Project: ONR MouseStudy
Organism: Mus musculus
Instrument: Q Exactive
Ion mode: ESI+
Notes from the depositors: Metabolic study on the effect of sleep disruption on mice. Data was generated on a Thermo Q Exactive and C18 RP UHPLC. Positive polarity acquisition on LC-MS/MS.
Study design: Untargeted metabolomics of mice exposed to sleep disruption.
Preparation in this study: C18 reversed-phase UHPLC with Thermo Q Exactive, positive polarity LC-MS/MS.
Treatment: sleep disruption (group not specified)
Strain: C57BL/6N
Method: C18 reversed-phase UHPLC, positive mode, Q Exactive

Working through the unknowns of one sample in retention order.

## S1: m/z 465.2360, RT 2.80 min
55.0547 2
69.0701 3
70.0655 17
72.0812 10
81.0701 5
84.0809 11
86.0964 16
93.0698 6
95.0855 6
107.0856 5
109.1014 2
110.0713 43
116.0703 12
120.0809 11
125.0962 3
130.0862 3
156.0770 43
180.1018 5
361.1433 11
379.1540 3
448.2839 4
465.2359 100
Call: Ion formula probably C25H34N2NaO5+. This ion alone may not settle the call.
Peak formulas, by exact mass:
- 465.2359 C25H34N2NaO5+ (precursor)
- 180.1018 C10H14NO2+
- 130.0862 C6H12NO2+
- 125.0962 C8H13O+
- 120.0809 C8H10N+
- 116.0703 C5H10NO2+
- 109.1014 C8H13+
- 107.0856 C8H11+
- 95.0855 C7H11+
- 93.0698 C7H9+
- 86.0964 C5H12N+
- 84.0809 C5H10N+
- 81.0701 C6H9+
- 72.0812 C4H10N+
- 70.0655 C4H8N+
- 69.0701 C5H9+
- 55.0547 C4H7+

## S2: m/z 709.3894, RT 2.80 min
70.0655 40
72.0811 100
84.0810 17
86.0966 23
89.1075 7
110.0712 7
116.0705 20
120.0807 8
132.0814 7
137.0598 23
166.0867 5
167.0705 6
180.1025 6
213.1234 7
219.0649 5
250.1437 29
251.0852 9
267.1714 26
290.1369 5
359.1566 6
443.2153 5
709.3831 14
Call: Low-mass fragments fit 132.0814 C9H10N+, 120.0807 C8H10N+, 116.0705 C5H10NO2+, 89.1075 C4H13N2+, 86.0966 C5H12N+, 84.0810 C5H10N+, 72.0811 C4H10N+, 70.0655 C4H8N+. Commonly read as 86.0966 (leucine or isoleucine immonium), 84.0810 (lysine or pipecolate immonium), 70.0655 (proline immonium), though other structures fit.

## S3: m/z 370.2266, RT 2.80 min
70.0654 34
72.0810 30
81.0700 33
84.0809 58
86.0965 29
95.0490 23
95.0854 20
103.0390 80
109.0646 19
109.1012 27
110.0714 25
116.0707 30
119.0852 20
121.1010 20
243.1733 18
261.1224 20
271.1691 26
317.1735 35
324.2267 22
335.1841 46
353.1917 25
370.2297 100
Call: Low-mass fragments fit 119.0852 C9H11+, 116.0707 C5H10NO2+, 109.1012 C8H13+, 103.0390 C4H7O3+, 95.0854 C7H11+, 86.0965 C5H12N+, 84.0809 C5H10N+, 81.0700 C6H9+, 72.0810 C4H10N+, 70.0654 C4H8N+. Commonly read as 86.0965 (leucine or isoleucine immonium), 84.0809 (lysine or pipecolate immonium), 70.0654 (proline immonium), though other structures fit.

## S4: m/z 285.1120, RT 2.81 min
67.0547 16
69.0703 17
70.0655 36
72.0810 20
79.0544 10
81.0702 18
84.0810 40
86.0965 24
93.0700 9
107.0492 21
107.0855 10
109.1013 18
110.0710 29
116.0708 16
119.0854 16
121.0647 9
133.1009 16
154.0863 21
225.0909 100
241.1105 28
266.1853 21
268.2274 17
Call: Mass differences fit C2H4O2 to 225.0909. Low-mass fragments fit 119.0854 C9H11+, 116.0708 C5H10NO2+, 109.1013 C8H13+, 107.0855 C8H11+, 93.0700 C7H9+, 86.0965 C5H12N+, 84.0810 C5H10N+, 81.0702 C6H9+, 79.0544 C6H7+, 72.0810 C4H10N+, 70.0655 C4H8N+, 69.0703 C5H9+, 67.0547 C5H7+. Commonly read as 86.0965 (leucine or isoleucine immonium), 84.0810 (lysine or pipecolate immonium), 70.0655 (proline immonium), though other structures fit.

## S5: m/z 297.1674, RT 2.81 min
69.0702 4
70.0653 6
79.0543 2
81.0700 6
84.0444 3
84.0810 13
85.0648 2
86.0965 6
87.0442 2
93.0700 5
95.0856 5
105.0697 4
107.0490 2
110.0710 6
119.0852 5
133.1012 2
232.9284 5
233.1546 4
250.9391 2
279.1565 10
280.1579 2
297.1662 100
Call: Mass differences fit H2O to 279.1565. Low-mass fragments fit 119.0852 C9H11+, 105.0697 C8H9+, 95.0856 C7H11+, 93.0700 C7H9+, 87.0442 C4H7O2+, 86.0965 C5H12N+, 84.0810 C5H10N+, 84.0444 C4H6NO+, 81.0700 C6H9+, 79.0543 C6H7+, 70.0653 C4H8N+, 69.0702 C5H9+. Commonly read as 86.0965 (leucine or isoleucine immonium), 84.0810 (lysine or pipecolate immonium), 84.0444 (glutamate or glutamine fragment), though other structures fit.

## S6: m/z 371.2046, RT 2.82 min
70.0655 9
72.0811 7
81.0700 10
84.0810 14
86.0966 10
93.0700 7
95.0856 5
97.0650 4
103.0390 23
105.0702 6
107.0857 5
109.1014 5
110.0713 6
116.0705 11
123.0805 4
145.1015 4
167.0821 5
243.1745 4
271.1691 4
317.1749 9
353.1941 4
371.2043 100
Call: Mass differences fit H2O to 353.1941, 3 H2O to 317.1749. Low-mass fragments fit 145.1015 C11H13+, 116.0705 C5H10NO2+, 109.1014 C8H13+, 107.0857 C8H11+, 105.0702 C8H9+, 103.0390 C4H7O3+, 95.0856 C7H11+, 93.0700 C7H9+, 86.0966 C5H12N+, 84.0810 C5H10N+, 81.0700 C6H9+, 72.0811 C4H10N+, 70.0655 C4H8N+. Commonly read as 86.0966 (leucine or isoleucine immonium), 84.0810 (lysine or pipecolate immonium), 70.0655 (proline immonium), though other structures fit.

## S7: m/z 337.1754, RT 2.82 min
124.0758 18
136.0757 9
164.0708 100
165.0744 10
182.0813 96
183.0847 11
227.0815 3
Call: Ion formula probably C17H25N2O5+. This ion alone may not settle the call.
Peak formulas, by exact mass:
- 182.0813 C9H12NO3+
- 164.0708 C9H10NO2+
- 136.0757 C8H10NO+
- 124.0758 C7H10NO+

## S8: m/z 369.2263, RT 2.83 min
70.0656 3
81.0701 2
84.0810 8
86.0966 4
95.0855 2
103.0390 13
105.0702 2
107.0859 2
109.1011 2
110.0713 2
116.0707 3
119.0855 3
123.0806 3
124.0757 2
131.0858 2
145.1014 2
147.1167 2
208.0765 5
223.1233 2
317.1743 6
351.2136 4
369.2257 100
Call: Low-mass fragments fit 147.1167 C11H15+, 145.1014 C11H13+, 131.0858 C10H11+, 119.0855 C9H11+, 116.0707 C5H10NO2+, 109.1011 C8H13+, 107.0859 C8H11+, 105.0702 C8H9+, 103.0390 C4H7O3+, 95.0855 C7H11+, 86.0966 C5H12N+, 84.0810 C5H10N+, 81.0701 C6H9+, 70.0656 C4H8N+. Commonly read as 86.0966 (leucine or isoleucine immonium), 84.0810 (lysine or pipecolate immonium), 70.0656 (proline immonium), though other structures fit.

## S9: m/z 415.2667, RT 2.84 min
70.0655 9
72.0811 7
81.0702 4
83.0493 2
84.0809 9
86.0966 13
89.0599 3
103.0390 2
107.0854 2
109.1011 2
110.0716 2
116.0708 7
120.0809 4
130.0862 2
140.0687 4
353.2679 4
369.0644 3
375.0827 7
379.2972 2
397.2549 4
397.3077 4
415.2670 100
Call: Ion formula probably C23H35N4O3+. This ion alone may not settle the call.
Peak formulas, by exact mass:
- 415.2670 C23H35N4O3+ (precursor)
- 130.0862 C6H12NO2+
- 120.0809 C8H10N+
- 116.0708 C5H10NO2+
- 110.0716 C5H8N3+
- 109.1011 C8H13+
- 107.0854 C8H11+
- 103.0390 C4H7O3+
- 86.0966 C5H12N+
- 84.0809 C5H10N+
- 83.0493 C5H7O+
- 81.0702 C6H9+
- 72.0811 C4H10N+
- 70.0655 C4H8N+

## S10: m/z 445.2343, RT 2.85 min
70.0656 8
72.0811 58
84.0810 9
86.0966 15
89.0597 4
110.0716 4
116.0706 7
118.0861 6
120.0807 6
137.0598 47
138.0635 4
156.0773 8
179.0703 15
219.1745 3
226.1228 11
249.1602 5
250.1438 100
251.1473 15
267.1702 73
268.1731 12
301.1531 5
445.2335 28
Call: Tentatively JBIR-94, COc1cc(CCC(=O)NCCCCNC(=O)CCc2ccc(O)c(OC)c2)ccc1O (C24H32N2O6, [M+H]+). Class: Phenols.
Structure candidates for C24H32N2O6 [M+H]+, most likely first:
- JBIR-94, COc1cc(CCC(=O)NCCCCNC(=O)CCc2ccc(O)c(OC)c2)ccc1O, p=67%
- something else, p=33%
Peak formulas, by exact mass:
- 445.2335 C24H33N2O6+ (precursor)
- 301.1531 C17H21N2O3+
- 267.1702 C14H23N2O3+
- 250.1438 C14H20NO3+
- 249.1602 C14H21N2O2+
- 226.1228 C15H16NO+
- 179.0703 C10H11O3+
- 137.0598 C8H9O2+
- 120.0807 C8H10N+
- 118.0861 C5H12NO2+
- 116.0706 C5H10NO2+
- 86.0966 C5H12N+
- 84.0810 C5H10N+
- 72.0811 C4H10N+
- 70.0656 C4H8N+

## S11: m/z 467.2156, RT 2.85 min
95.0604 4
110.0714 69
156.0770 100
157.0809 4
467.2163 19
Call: Likely formula C24H32N2O6 ([M+Na]+, ion C24H32N2NaO6+). This ion alone may not settle the call.

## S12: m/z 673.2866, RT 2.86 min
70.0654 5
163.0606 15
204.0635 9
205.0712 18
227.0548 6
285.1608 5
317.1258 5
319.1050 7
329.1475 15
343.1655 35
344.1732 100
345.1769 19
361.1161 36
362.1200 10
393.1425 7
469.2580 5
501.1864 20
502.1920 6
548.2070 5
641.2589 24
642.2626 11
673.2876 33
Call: Ion formula probably C34H42N4NaO9+. A better scan would help confirm this.
Peak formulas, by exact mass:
- 673.2876 C34H42N4NaO9+ (precursor)
- 641.2589 C33H38N4NaO8+ loss of CH4O
- 204.0635 C9H11NNaO3+
- 70.0654 C4H8N+

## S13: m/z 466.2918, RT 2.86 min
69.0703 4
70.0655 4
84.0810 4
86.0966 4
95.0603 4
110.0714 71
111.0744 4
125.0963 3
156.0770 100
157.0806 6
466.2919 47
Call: Ion formula probably C24H40N3O6+. Class: Carboxylic acids and derivatives.
Peak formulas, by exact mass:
- 466.2919 C24H40N3O6+ (precursor)
- 156.0770 C6H10N3O2+
- 110.0714 C5H8N3+
- 84.0810 C5H10N+

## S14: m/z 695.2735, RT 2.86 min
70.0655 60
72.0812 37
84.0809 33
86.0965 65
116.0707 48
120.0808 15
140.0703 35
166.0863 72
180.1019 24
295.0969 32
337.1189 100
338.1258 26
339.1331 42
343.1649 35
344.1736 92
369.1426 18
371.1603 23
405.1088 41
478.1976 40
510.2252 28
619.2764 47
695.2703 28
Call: Low-mass fragments fit 120.0808 C8H10N+, 116.0707 C5H10NO2+, 86.0965 C5H12N+, 84.0809 C5H10N+, 72.0812 C4H10N+, 70.0655 C4H8N+. Commonly read as 120.0808 (phenylalanine immonium), 86.0965 (leucine or isoleucine immonium), 84.0809 (lysine or pipecolate immonium), though other structures fit.

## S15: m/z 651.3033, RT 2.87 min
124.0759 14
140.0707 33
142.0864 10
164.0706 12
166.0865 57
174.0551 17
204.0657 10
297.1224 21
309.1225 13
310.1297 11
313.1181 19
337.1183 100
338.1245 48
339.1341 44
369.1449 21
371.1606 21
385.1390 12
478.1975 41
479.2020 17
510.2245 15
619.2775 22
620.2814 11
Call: Likely formula C34H42N4O9 ([M+H]+, ion C34H43N4O9+).
Peak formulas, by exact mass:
- 619.2775 C33H39N4O8+ loss of CH4O
- 385.1390 C20H21N2O6+
- 371.1606 C20H23N2O5+
- 369.1449 C20H21N2O5+
- 339.1341 C19H19N2O4+
- 337.1183 C19H17N2O4+
- 313.1181 C17H17N2O4+
- 310.1297 C15H20NO6+
- 309.1225 C18H17N2O3+
- 297.1224 C17H17N2O3+
- 204.0657 C11H10NO3+
- 174.0551 C10H8NO2+
- 166.0865 C9H12NO2+
- 164.0706 C9H10NO2+
- 142.0864 C7H12NO2+
- 140.0707 C7H10NO2+
- 124.0759 C7H10NO+

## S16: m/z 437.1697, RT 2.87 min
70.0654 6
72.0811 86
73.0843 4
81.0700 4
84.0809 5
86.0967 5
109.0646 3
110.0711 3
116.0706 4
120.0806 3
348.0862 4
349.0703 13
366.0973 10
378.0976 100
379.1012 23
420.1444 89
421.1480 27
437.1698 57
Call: Ion formula probably C24H25N2O6+. A better scan would help confirm this.
Peak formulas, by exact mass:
- 437.1698 C24H25N2O6+ (precursor)
- 420.1444 C24H22NO6+ loss of NH3
- 378.0976 C21H16NO6+ loss of C3H9N
- 366.0973 C20H16NO6+ loss of C4H9N
- 349.0703 C20H13O6+ loss of C4H12N2
- 116.0706 C5H10NO2+
- 86.0967 C5H12N+
- 84.0809 C5H10N+
- 72.0811 C4H10N+
- 70.0654 C4H8N+

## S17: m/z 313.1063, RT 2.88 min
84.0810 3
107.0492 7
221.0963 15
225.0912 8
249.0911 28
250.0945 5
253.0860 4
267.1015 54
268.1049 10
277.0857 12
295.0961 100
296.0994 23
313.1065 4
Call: Likely formula C18H16O5 ([M+H]+, ion C18H17O5+).
Peak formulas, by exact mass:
- 313.1065 C18H17O5+ (precursor)
- 295.0961 C18H15O4+ loss of H2O
- 277.0857 C18H13O3+ loss of 2 H2O
- 267.1015 C17H15O3+ loss of CH2O2
- 249.0911 C17H13O2+ loss of CH2O2 + H2O
- 225.0912 C15H13O2+ loss of C3H4O3
- 221.0963 C16H13O+ loss of C2H4O4
- 107.0492 C7H7O+

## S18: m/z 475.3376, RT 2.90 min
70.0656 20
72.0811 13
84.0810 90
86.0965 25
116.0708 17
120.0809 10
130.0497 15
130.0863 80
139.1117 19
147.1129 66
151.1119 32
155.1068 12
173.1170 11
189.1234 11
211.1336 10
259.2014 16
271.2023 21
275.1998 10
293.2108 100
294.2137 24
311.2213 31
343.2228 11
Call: Tentative formulas, best first: C24H47N2O7+ 0.55. The first would be C24H46N2O7 as [M+H]+. Under C24H47N2O7+: peaks explained: 343.2228 C17H31N2O5+, 311.2213 C18H31O4+, 271.2023 C14H27N2O3+, 259.2014 C13H27N2O3+, 211.1336 C12H19O3+, 189.1234 C8H17N2O3+, 173.1170 C9H17O3+, 155.1068 C9H15O2+, 151.1119 C10H15O+, 147.1129 C6H15N2O2+, 139.1117 C9H15O+, 130.0863 C6H12NO2+, 130.0497 C5H8NO3+, 120.0809 C8H10N+, 116.0708 C5H10NO2+, 86.0965 C5H12N+, 84.0810 C5H10N+, 72.0811 C4H10N+, 70.0656 C4H8N+.

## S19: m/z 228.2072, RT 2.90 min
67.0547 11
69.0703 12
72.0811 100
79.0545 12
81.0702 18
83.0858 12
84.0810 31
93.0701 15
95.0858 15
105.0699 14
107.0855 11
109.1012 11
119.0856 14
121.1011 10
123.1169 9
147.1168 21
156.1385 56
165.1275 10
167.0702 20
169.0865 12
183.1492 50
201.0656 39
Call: The ion is C12H26N3O+. A better scan would help confirm this.
Peak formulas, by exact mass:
- 183.1492 C10H19N2O+ loss of C2H7N
- 156.1385 C9H18NO+ loss of C3H8N2
- 123.1169 C9H15+
- 119.0856 C9H11+
- 109.1012 C8H13+
- 107.0855 C8H11+
- 105.0699 C8H9+
- 95.0858 C7H11+
- 93.0701 C7H9+
- 84.0810 C5H10N+
- 83.0858 C6H11+
- 81.0702 C6H9+
- 79.0545 C6H7+
- 72.0811 C4H10N+
- 69.0703 C5H9+
- 67.0547 C5H7+

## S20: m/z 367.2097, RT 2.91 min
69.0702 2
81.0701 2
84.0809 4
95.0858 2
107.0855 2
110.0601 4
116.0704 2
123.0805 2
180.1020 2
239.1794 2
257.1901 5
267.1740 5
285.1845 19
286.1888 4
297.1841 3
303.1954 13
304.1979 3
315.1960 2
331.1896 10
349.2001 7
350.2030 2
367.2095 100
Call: Mass differences fit H2O to 349.2001, 2 H2O to 331.1896, CH2O2 + H2O to 303.1954. Low-mass fragments fit 116.0704 C5H10NO2+, 107.0855 C8H11+, 95.0858 C7H11+, 84.0809 C5H10N+, 81.0701 C6H9+, 69.0702 C5H9+. Commonly read as 84.0809 (lysine or pipecolate immonium), though other structures fit.

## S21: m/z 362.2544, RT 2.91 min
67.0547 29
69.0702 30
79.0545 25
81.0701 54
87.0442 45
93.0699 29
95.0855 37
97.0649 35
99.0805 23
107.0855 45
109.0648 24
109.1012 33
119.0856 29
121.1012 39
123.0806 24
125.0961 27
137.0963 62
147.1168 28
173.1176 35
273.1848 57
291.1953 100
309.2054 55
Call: Tentatively delta14-9-PhytoF, CCC(O)C=CC(O)C1CC(O)C(CCCCCCCC(=O)O)O1 or a related isomer (C18H32O6, [M+NH4]+).
Structure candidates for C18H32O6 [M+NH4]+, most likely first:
- delta14-10-PhytoF, CCC(O)C=CC1OC(C(O)CCCCCCCC(=O)O)CC1O, p=13%
- delta14-9-PhytoF, CCC(O)C=CC(O)C1CC(O)C(CCCCCCCC(=O)O)O1, p=9%
- delta10-13-PhytoF, CCC1OC(C(O)C=CC(O)CCCCCCCC(=O)O)CC1O, p=4%
- FA 18:2+4O, CCC(O)C1CC(O)C(C=CC(O)CCCCCCCC(=O)O)O1, p=4%
- something else, p=70%
Peak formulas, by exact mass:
- 309.2054 C18H29O4+ loss of 2 H2O + NH3
- 291.1953 C18H27O3+ loss of H9NO3
- 273.1848 C18H25O2+ loss of H11NO4
- 173.1176 C9H17O3+
- 147.1168 C11H15+
- 137.0963 C9H13O+
- 125.0961 C8H13O+
- 123.0806 C8H11O+
- 119.0856 C9H11+
- 109.1012 C8H13+
- 109.0648 C7H9O+
- 107.0855 C8H11+
- 99.0805 C6H11O+
- 97.0649 C6H9O+
- 95.0855 C7H11+
- 93.0699 C7H9+
- 87.0442 C4H7O2+
- 81.0701 C6H9+
- 79.0545 C6H7+
- 69.0702 C5H9+
- 67.0547 C5H7+

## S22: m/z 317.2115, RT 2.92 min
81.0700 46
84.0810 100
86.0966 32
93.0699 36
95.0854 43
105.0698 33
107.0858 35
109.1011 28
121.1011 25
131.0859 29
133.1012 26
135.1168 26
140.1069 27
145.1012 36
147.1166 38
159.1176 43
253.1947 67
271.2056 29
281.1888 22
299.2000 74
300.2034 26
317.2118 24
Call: Mass differences fit H2O to 299.2000, CH2O2 to 271.2056, CH2O2 + H2O to 253.1947. Low-mass fragments fit 159.1176 C12H15+, 147.1166 C11H15+, 145.1012 C11H13+, 135.1168 C10H15+, 131.0859 C10H11+, 109.1011 C8H13+, 107.0858 C8H11+, 105.0698 C8H9+, 95.0854 C7H11+, 93.0699 C7H9+, 86.0966 C5H12N+, 84.0810 C5H10N+, 81.0700 C6H9+. Commonly read as 86.0966 (leucine or isoleucine immonium), 84.0810 (lysine or pipecolate immonium), though other structures fit.
